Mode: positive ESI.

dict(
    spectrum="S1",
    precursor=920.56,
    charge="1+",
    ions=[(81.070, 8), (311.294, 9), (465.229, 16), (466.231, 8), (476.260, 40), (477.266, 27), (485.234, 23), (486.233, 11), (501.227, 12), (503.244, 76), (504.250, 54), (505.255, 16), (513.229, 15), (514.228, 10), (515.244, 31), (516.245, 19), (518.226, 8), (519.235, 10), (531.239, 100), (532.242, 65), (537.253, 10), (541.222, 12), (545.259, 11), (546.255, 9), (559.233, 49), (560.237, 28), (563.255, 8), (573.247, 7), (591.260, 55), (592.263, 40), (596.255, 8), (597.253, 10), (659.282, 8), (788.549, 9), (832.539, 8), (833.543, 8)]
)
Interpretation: C55H75N4O8+; most likely C55H74N4O8 as [M+H]+. No structure assigned. What was isolated is the M+1 isotope of that ion. RT 647 s.

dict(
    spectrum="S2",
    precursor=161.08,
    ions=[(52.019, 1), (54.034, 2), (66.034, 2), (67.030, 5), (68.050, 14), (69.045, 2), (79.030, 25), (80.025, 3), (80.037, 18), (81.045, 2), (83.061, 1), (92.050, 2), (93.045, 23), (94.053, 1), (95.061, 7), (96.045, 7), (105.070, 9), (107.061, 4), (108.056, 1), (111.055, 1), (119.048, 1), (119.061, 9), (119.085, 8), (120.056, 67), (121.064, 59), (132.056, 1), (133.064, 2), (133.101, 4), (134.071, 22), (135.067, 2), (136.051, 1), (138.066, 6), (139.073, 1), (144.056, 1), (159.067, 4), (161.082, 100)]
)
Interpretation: By mass alone: 107.061 C6H7N2+, 96.045 C5H6NO+, 95.061 C5H7N2+, 93.045 C5H5N2+, 79.030 C4H3N2+, 68.050 C4H6N+, 67.030 C3H3N2+. RT 648 s.

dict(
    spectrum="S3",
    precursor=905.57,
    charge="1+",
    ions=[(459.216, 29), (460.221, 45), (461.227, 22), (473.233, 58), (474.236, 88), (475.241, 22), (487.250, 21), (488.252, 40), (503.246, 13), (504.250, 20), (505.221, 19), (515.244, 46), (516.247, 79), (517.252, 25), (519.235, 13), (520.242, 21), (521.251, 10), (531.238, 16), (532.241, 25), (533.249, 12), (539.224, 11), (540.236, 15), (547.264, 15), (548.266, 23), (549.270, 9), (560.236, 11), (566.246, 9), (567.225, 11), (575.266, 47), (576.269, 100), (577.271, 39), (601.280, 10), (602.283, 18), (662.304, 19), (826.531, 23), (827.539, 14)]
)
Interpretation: C55H75N4O7+; most likely C55H74N4O7 as [M+H]+. No structure assigned. What was isolated is the M+2 isotope of that ion. RT 649 s.

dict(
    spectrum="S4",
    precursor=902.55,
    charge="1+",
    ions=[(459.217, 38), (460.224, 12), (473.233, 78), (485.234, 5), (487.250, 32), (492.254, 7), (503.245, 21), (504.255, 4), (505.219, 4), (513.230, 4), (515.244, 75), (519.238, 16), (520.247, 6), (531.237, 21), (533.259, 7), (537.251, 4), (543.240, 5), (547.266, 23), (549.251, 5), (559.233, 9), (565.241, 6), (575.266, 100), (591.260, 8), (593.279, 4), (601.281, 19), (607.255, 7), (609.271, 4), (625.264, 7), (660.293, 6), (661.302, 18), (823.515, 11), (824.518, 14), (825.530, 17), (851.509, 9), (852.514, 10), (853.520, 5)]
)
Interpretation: Best ion formula, uncertain: C55H73N4O7+. What was isolated is the M+1 isotope of that ion. RT 650 s.

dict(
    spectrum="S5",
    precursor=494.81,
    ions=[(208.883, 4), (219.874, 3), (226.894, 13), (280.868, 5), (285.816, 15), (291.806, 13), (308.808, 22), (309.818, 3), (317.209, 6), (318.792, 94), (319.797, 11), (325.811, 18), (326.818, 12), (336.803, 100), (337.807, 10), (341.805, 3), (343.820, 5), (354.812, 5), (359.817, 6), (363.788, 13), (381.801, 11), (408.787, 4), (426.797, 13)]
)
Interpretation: Likely inorganic or metal-containing ion. RT 651 s.

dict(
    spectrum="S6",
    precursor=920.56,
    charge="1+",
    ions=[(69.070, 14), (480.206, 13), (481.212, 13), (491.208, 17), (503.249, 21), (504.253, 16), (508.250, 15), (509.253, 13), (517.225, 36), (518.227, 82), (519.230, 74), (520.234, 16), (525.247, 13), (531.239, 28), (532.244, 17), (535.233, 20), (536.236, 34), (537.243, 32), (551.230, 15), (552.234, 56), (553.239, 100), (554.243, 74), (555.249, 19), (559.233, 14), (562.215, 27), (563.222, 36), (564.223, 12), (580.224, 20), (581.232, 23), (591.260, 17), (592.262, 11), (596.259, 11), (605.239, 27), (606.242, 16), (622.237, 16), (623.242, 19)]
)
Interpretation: Best ion formula, uncertain: C55H75N4O8+. What was isolated is the M+1 isotope of that ion. RT 651 s.

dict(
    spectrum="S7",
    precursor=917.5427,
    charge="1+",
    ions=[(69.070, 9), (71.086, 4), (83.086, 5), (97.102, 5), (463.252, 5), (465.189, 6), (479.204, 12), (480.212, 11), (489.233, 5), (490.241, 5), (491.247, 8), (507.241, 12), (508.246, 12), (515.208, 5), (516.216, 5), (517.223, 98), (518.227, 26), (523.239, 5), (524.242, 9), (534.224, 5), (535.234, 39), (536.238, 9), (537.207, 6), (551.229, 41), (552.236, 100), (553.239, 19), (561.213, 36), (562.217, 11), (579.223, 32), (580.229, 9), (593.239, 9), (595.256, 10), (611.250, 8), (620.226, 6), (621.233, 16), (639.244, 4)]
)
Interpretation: By mass alone: 83.086 C6H11+, 69.070 C5H9+. RT 651 s.

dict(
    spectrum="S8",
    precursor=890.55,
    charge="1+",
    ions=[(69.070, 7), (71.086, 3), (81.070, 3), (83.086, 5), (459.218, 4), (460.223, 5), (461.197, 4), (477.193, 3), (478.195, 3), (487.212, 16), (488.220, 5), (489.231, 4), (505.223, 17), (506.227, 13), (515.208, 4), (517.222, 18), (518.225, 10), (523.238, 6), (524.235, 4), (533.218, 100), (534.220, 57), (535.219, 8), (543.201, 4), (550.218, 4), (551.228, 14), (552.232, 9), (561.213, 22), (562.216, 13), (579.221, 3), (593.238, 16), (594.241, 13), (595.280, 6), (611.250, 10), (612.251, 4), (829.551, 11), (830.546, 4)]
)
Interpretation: C54H73N4O7+; most likely C54H72N4O7 as [M+H]+. No structure assigned. Likely class: Tetrapyrroles and derivatives. What was isolated is the M+1 isotope of that ion. RT 651 s.

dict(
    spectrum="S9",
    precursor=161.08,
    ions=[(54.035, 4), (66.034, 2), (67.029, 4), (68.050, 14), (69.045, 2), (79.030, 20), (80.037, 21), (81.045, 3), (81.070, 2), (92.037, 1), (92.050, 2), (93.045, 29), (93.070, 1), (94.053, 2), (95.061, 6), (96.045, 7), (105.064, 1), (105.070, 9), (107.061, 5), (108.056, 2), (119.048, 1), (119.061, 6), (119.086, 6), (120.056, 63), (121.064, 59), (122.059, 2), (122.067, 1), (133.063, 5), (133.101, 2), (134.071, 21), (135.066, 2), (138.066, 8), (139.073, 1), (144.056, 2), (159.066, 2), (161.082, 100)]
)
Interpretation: By mass alone: 107.061 C6H7N2+, 96.045 C5H6NO+, 95.061 C5H7N2+, 93.045 C5H5N2+, 79.030 C4H3N2+, 67.029 C3H3N2+. RT 653 s.

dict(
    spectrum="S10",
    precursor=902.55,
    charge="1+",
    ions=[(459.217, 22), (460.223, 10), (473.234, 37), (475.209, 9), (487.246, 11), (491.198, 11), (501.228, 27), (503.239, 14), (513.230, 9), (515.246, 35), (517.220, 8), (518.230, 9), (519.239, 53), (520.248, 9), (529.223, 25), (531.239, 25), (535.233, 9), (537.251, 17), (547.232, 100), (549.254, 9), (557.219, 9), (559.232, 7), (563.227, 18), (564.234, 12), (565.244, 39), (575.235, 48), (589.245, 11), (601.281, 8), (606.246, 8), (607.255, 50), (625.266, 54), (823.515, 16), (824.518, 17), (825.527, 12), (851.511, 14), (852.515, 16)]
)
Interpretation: C55H73N4O7+; most likely C55H72N4O7 as [M+H]+. No structure assigned. What was isolated is the M+1 isotope of that ion. RT 653 s.

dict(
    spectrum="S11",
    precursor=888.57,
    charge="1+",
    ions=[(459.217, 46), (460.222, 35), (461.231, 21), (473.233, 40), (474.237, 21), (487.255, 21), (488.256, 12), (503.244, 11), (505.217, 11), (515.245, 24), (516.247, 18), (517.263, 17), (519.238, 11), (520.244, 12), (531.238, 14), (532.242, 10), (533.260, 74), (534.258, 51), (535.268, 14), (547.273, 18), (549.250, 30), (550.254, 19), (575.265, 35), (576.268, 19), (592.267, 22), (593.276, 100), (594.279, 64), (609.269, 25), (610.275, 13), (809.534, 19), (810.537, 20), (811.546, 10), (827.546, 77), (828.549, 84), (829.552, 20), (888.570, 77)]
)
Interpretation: C55H75N4O6+; most likely C55H74N4O6 as [M+H]+. No structure assigned. Likely class: Tetrapyrroles and derivatives. What was isolated is the M+1 isotope of that ion. RT 654 s.

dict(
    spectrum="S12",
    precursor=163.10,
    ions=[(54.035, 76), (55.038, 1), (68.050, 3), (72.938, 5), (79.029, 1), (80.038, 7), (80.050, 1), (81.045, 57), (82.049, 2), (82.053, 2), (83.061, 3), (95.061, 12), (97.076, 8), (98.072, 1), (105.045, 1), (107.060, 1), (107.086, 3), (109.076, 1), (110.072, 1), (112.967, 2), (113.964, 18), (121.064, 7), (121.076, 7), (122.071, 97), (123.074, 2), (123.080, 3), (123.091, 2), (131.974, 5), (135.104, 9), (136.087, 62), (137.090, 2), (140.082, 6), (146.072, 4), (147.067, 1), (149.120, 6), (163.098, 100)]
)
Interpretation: By mass alone: 95.061 C5H7N2+, 81.045 C4H5N2+. RT 654 s.

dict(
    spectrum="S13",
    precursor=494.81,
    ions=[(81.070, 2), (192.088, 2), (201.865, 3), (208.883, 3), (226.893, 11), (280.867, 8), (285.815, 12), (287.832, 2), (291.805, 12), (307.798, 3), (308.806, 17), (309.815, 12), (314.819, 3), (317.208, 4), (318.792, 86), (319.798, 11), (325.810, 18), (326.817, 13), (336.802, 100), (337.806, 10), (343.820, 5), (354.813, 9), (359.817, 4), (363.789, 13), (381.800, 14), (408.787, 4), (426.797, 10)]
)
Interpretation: Likely inorganic or metal-containing ion. RT 654 s.

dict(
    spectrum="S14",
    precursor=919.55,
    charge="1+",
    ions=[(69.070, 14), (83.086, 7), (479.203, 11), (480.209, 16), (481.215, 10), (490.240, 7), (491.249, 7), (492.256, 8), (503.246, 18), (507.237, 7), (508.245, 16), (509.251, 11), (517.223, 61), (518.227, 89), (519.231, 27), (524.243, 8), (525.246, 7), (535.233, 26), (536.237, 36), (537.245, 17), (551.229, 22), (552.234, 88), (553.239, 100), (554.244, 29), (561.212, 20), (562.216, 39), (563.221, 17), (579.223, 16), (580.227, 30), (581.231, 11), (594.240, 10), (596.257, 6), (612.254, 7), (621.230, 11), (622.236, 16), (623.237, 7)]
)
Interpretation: Best ion formula, uncertain: C55H73N4O8+. What was isolated is the M+2 isotope of that ion. RT 655 s.

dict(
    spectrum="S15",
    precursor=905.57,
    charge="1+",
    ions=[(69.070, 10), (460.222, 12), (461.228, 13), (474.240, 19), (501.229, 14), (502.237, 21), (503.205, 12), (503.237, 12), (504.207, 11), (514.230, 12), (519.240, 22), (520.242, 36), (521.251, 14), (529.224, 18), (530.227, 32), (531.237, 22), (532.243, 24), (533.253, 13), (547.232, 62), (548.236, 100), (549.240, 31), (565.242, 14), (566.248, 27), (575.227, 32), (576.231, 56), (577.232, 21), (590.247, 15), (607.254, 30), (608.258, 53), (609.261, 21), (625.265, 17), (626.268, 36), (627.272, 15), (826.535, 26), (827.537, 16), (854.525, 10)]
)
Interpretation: Best ion formula, uncertain: C55H75N4O7+. What was isolated is the M+2 isotope of that ion. RT 656 s.

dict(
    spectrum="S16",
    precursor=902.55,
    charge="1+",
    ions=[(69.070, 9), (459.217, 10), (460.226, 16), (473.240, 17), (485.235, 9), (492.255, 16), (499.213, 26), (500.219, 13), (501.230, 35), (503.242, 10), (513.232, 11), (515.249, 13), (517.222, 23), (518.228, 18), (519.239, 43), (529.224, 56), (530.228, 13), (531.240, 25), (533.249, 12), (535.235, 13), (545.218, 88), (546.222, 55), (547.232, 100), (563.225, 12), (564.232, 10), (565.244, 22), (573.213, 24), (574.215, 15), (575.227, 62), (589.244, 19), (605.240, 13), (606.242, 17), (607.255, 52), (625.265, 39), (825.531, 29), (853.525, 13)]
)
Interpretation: C55H73N4O7+; most likely C55H72N4O7 as [M+H]+. No structure assigned. What was isolated is the M+1 isotope of that ion. RT 657 s.

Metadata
Source: Euphorbiaceae
Acquired on: Q-Exactive Plus
Preparation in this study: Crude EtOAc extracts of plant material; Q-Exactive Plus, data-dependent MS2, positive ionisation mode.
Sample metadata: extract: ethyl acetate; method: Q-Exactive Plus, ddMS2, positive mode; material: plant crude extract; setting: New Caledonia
Data set: New Caledonian Euphorbiaceae part1
MassIVE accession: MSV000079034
